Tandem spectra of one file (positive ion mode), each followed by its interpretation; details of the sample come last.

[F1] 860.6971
184.0732 1 / 337.2730 2 "C21H37O3+" / 493.3891 1 "C30H53O5+" / 543.4061 1 "C34H55O5+" / 549.4892 1 "C35H65O4+"
559.3990 2 "C34H55O6+" / 561.4139 8 "C34H57O6+" / 563.4653 10 "C35H63O5+" / 569.4197 1 / 573.4871 1 "C37H65O4+"
575.5013 4 "C37H67O4+" / 577.5181 2 "C37H69O4+" / 587.4373 6 / 589.4791 2 "C37H65O5+" / 599.5048 6 "C39H67O4+"
603.5371 4 "C39H71O4+" / 605.5448 1 / 617.5114 1 "C39H69O5+" / 719.6412 1 "C42H87O8+" / 800.6088 1
801.5649 1 / 802.6666 5 "C50H90O7+•" / 825.6936 14 / 842.6942 1 / 843.7010 17
860.6932 100 "C52H94NO8+ (precursor)"
Annotation: Best ion formula, uncertain: C52H94NO8+. Confidence 0.56. It comes off at 8.3 min.

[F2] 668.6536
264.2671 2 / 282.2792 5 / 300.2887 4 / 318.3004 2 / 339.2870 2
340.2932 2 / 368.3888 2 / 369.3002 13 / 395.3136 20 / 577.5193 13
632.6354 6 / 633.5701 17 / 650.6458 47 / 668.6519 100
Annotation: Ion C42H86NO4+, likely [M+H]+ of C42H85NO4; structure open. It comes off at 8.7 min.

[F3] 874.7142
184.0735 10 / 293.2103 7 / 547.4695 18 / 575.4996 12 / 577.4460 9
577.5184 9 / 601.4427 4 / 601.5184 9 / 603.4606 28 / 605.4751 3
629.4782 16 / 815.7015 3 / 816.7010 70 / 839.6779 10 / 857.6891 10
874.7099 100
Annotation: Mass differences fit NH3 to 857.6891, H2O + NH3 to 839.6779. It comes off at 8.3 min.

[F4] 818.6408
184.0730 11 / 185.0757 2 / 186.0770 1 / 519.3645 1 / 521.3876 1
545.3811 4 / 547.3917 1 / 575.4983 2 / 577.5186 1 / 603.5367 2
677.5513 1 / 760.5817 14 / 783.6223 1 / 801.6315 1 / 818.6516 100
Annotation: Composition C47H90NNaO6P+; not identified further. Another ion of the same compound would help confirm this. It comes off at 7.8 min.

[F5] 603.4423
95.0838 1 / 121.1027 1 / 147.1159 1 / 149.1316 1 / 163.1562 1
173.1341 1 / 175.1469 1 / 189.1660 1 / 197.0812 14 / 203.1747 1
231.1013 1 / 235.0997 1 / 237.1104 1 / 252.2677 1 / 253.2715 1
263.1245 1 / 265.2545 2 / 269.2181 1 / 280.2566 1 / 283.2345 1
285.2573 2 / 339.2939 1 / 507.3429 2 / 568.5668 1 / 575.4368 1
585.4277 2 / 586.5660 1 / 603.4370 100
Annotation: Fragments with one fitting formula: 163.1562 C6H19N4O+, 149.1316 C11H17+. It comes off at 8.8 min.

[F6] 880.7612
277.2168 3 "C18H29O2+" / 467.3736 2 "C28H51O5+" / 551.5040 22 "C35H67O4+" / 575.5049 2 "C37H67O4+" / 577.5150 2
589.4823 46 / 607.4920 3 "C37H67O6+" / 721.5969 16 "C44H81O7+" / 827.7085 3 "C53H95O6+ (2 H2O + NH3 lost)" / 845.7232 28 "C53H97O7+ (H2O + NH3 lost)"
863.6942 8 / 880.7539 100 "C53H102NO8+ (precursor)"
Annotation: Composition C53H102NO8+; not identified further. Confidence 0.97. It comes off at 8.7 min.

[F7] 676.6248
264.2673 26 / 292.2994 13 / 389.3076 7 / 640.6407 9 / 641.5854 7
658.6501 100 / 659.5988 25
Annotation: Composition C43H82NO4+; not identified further. It comes off at 8.8 min.

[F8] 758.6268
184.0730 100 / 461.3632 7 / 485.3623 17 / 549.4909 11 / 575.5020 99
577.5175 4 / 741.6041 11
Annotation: Mass differences fit NH3 to 741.6041. Ranked ion formulas (unconfirmed): C45H85NNaO6+ (100% of fragment height). It comes off at 9.0 min.

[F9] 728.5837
201.1599 1 / 239.2411 1 / 293.2335 1 "C15H33O5+" / 311.2400 2 / 353.3120 1
381.3400 1 / 383.3153 19 "C23H43O4+" / 427.2795 1 / 429.2993 4 "C27H41O4+" / 455.3192 8
457.3296 6 "C29H45O4+" / 551.5051 1 "C35H67O4+" / 575.5035 8 "C37H67O4+" / 575.5403 1 "C38H71O3+" / 579.5363 1 "C37H71O4+"
581.5371 2 / 613.5204 1 "C40H69O4+" / 623.4995 6 "C41H67O4+" / 646.5187 2 "C43H68NO3+ (C2H10O3 lost)" / 646.5491 9 "C41H74O5+•"
668.4803 2 / 670.5939 1 / 693.5951 1 / 710.6282 1 / 711.5267 1
711.5754 6 "C45H77NO5+•" / 711.6250 1 / 728.5783 100 "C45H78NO6+ (precursor)"
Annotation: Composition C45H78NO6+; not identified further. Class: Glycerolipids. A better scan would help confirm this. Confidence 0.93. It comes off at 8.4 min.

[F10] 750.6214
88.1130 26 "C5H14N+" / 449.3278 6 "C27H45O5+" / 451.3427 44 "C27H47O5+" / 453.3538 6 / 477.3572 85 "C29H49O5+"
551.5117 6 / 575.5048 22 "C37H67O4+" / 577.5180 100 "C37H69O4+" / 603.5325 33 "C39H71O4+" / 733.6013 17 "C45H81O7+ (NH3 lost)"
Annotation: Best ion formula, uncertain: C45H84NO7+. Confidence 0.77. It comes off at 8.2 min.

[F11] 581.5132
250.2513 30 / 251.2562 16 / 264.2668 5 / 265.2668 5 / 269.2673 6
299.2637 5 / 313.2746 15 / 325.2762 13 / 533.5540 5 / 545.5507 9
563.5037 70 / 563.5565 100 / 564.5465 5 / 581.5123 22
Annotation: Composition C36H69O5+; not identified further. Another ion of the same compound would help confirm this. It comes off at 7.7 min.

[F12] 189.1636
91.0573 14 / 93.0761 3 / 105.0728 11 / 115.0533 4 / 117.0701 5 "C9H9+ (C5H12 lost)"
119.0858 67 "C9H11+ (C5H10 lost)" / 131.0876 8 / 133.1010 27 "C10H13+ (C4H8 lost)" / 145.1013 9 "C11H13+ (C3H8 lost)" / 147.1160 13 "C11H15+ (C3H6 lost)"
159.1190 4 / 161.1309 5 / 171.0674 3 / 174.1339 3 / 189.1631 100 "C14H21+ (precursor)"
Annotation: Composition C14H21+; not identified further. A better scan would help confirm this. Confidence 0.98. It comes off at 9.0 min.

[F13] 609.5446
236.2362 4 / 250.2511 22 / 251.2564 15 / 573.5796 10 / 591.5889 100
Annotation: Best ion formula, uncertain: C38H73O5+. Some main peaks are unassigned, so the spectrum may be mixed. It comes off at 8.2 min.

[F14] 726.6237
313.2731 2 "C19H37O3+" / 409.3363 3 / 453.3583 45 "C27H49O5+" / 549.4899 2 "C35H65O4+" / 551.5056 19 "C35H67O4+"
565.5141 2 / 577.5161 36 "C37H69O4+" / 579.5352 2 "C37H71O4+" / 644.5223 4 / 685.4374 4
726.6204 100 "C43H84NO7+ (precursor)"
Annotation: Best ion formula, uncertain: C43H84NO7+. It comes off at 8.3 min.

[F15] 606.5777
250.2537 27 "C17H32N+" / 262.2520 13 "C18H32N+" / 558.5653 5 / 570.5602 7 "C39H72NO+ (2 H2O lost)" / 588.5699 100 "C39H74NO2+ (H2O lost)"
Annotation: A weak lead: Cer 39:2;O2, C39H75NO3, [M+H]+. Confidence 0.55. It comes off at 7.8 min.

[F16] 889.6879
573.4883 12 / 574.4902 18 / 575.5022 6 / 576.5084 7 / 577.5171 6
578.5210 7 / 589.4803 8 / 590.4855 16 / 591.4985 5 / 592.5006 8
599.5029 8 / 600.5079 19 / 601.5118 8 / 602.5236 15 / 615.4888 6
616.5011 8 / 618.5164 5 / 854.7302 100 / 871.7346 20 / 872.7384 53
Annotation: Best ion formula, uncertain: C55H94NaO7+. Another ion of the same compound would help confirm this. It comes off at 8.8 min.

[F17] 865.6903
313.2740 4 "C19H37O3+" / 547.4692 8 / 548.4742 14 / 549.4859 13 / 550.4897 23
565.4814 6 / 566.4859 11 / 573.4877 22 / 574.4906 47 / 575.5020 34
576.5064 69 / 577.5179 16 / 578.5219 30 / 591.4956 9 / 592.5024 18
602.5196 6 / 812.7216 5 / 830.7307 100 / 848.7408 45
Annotation: Composition C53H94NaO7+; not identified further. Class: Glycerolipids. Another ion of the same compound would help confirm this. Confidence 0.97. It comes off at 9.0 min.

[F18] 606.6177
264.2658 1 / 265.2801 1 / 266.2825 17 "C18H36N+" / 268.2921 1 / 284.2979 4
293.2090 4 / 294.2162 2 / 340.3581 7 "C22H46NO+" / 588.6049 24 "C40H78NO+ (H2O lost)" / 606.6166 100 "C40H80NO2+ (precursor)"
Annotation: A weak lead: Cer 40:0;O2, C40H81NO3, [M+H-H2O]+. Another ion of the same compound would help confirm this. Confidence 0.54. It comes off at 8.6 min.

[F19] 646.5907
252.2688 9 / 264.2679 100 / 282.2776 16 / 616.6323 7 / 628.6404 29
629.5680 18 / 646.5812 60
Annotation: Ranked ion formulas (unconfirmed): C45H76NO+ (60% of fragment height). The first would be C45H72O as [M+NH4]+. If C45H76NO+: fragment formulas: 629.5680 C45H73O+, 282.2776 C18H36NO+, 264.2679 C18H34N+, 252.2688 C17H34N+. It comes off at 9.0 min.

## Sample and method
Organism or sample type: Mus musculus
Sample metadata: material: liver; medium: high fat diet for 10 weeks; genotype: wild type; method: QTOF positive mode
Study: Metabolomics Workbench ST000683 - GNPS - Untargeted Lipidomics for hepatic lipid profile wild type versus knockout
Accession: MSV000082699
